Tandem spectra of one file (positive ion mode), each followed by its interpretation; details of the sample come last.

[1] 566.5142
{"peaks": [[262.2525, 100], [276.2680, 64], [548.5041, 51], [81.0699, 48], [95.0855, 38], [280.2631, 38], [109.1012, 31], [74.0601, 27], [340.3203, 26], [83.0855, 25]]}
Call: Likely the lipid Cer 35:2;O3 (C35H67NO4, [M+H]+). tR 17.0 min.
Peaks: 548.5041 C35H66NO3+ loss of H2O | 340.3203 C21H42NO2+ | 280.2631 C18H34NO+ | 276.2680 C19H34N+ | 262.2525 C18H32N+ | 109.1012 C8H13+ | 95.0855 C7H11+ | 83.0855 C6H11+ | 81.0699 C6H9+ | 74.0601 C3H8NO+

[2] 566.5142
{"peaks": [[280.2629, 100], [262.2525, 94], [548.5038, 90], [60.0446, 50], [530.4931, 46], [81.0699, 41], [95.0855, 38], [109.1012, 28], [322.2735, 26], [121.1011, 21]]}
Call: Likely the lipid Cer 35:2;O3 (C35H67NO4, [M+H]+). tR 17.1 min.
Peaks: 548.5038 C35H66NO3+ loss of H2O | 530.4931 C35H64NO2+ loss of 2 H2O | 322.2735 C20H36NO2+ | 280.2629 C18H34NO+ | 262.2525 C18H32N+ | 121.1011 C9H13+ | 109.1012 C8H13+ | 95.0855 C7H11+ | 81.0699 C6H9+ | 60.0446 C2H6NO+

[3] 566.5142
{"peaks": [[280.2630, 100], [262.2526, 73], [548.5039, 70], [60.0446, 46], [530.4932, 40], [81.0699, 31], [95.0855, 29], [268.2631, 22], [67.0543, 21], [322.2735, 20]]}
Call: Likely the lipid Cer 35:2;O3 (C35H67NO4, [M+H]+). tR 17.1 min.
Peaks: 548.5039 C35H66NO3+ loss of H2O | 530.4932 C35H64NO2+ loss of 2 H2O | 322.2735 C20H36NO2+ | 280.2630 C18H34NO+ | 268.2631 C17H34NO+ | 262.2526 C18H32N+ | 95.0855 C7H11+ | 81.0699 C6H9+ | 67.0543 C5H7+ | 60.0446 C2H6NO+

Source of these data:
Source: Bacteroides thetaiotaomicron
Study design: Gut bacterium Bacteroides thetaiotaomicron was grown with alkyne-labelled palmitic acid to trace its sphingolipids to mouse host tissues. Wild-type and a sphingolipid-null mutant were compared for lipid transfer and effects on skin. These runs are bacterial culture MS analyses with isotope-labelled and alkyne-labelled precursors.
Method: positive mode, targeted PRM
Treatment: alkyne palmitic acid
Strain: VPI-5482
Genotype: wild type
Dataset: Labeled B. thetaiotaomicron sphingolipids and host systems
Keywords: Metabolomics, Microbiome
